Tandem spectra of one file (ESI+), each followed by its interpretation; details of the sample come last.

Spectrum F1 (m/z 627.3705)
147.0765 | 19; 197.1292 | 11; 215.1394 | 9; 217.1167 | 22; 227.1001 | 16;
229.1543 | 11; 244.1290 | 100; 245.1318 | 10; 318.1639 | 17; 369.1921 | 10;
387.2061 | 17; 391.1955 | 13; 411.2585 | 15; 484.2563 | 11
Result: [M+H]+ of C29H50N6O9; a weak lead is CCC(C)C(NC(=O)C1CCCN1C(=O)C(N)C(C)C)C(=O)NC(C(=O)N1CCCC1C(=O)NC(C(=O)O)C(C)O)C(C)O or something close to it. RT 3.1 min.
Chance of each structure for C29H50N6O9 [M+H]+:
CCC(C)C(NC(=O)C1CCCN1C(=O)C(N)C(C)C)C(=O)NC(C(=O)N1CCCC1C(=O)NC(C(=O)O)C(C)O)C(C)O: 0.19
none of these: 0.81
Fragment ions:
387.2061 C13H31N4O9+
369.1921 C19H29O7+
318.1639 C13H24N3O6+
244.1290 C10H18N3O4+
229.1543 C11H21N2O3+
217.1167 C9H17N2O4+
215.1394 C10H19N2O3+
197.1292 C10H17N2O2+
147.0765 C5H11N2O3+

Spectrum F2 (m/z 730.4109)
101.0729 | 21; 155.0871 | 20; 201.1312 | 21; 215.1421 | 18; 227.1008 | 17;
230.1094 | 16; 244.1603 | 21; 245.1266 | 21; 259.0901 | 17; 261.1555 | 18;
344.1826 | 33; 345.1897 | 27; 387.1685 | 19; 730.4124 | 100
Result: Best ion formula, uncertain: C34H57N7NaO9+. This ion alone may not settle the call. RT 3.7 min.
Fragment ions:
730.4124 C34H57N7NaO9+ (precursor)
215.1421 C15H19O+
201.1312 C6H18N4NaO2+

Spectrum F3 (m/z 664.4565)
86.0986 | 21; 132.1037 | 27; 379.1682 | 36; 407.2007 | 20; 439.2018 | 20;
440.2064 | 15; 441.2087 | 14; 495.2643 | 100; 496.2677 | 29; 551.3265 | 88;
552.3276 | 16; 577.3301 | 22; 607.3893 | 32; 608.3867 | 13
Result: Best ion formula, uncertain: C42H64O4P+. The selected precursor is its M+1 isotope peak. RT 8.2 min.

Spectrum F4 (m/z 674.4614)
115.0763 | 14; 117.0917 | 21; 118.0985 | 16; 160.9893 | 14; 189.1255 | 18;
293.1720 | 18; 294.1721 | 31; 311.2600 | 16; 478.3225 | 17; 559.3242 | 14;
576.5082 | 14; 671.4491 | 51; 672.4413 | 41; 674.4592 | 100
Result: Fragments with one fitting formula: 118.0985 C4H12N3O+, 117.0917 C6H13O2+, 115.0763 C6H11O2+. RT 9.7 min.

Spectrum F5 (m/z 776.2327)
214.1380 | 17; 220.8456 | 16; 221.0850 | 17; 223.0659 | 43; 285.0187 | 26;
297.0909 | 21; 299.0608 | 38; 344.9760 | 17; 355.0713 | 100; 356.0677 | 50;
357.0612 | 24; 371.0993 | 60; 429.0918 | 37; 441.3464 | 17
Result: Reads as siloxane background ion. This scan alone may not settle the call. RT 10.7 min.

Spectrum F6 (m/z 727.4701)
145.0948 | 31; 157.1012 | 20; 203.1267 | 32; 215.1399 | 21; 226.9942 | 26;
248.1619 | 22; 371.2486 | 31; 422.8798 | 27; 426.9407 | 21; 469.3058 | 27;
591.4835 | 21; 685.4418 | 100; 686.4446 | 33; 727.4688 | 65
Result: Fragments with one fitting formula: 157.1012 C12H13+. RT 12.1 min.

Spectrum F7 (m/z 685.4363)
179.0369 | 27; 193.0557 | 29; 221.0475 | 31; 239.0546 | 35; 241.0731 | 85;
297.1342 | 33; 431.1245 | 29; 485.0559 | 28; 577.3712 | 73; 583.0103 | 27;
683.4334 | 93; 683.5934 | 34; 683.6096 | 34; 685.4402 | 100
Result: Unassigned. RT 12.4 min.

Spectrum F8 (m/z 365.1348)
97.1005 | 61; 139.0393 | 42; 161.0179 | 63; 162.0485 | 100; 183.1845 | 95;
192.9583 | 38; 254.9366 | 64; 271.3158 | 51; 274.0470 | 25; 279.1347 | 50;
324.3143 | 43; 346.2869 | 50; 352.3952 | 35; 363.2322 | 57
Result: Losses from the precursor: C3H2O3 to 279.1347. Fragments with one fitting formula: 97.1005 C7H13+. RT 13.0 min.

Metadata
Sample origin: Pseudomonas aeruginosa
Instrument: maXis
Preparation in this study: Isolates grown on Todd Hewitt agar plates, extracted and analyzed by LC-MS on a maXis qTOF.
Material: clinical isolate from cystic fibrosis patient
Medium: Todd Hewitt agar
Project: CF Strains Todd Hewitt Agar
Keywords: Cystic fibrosis, bacterial isolates
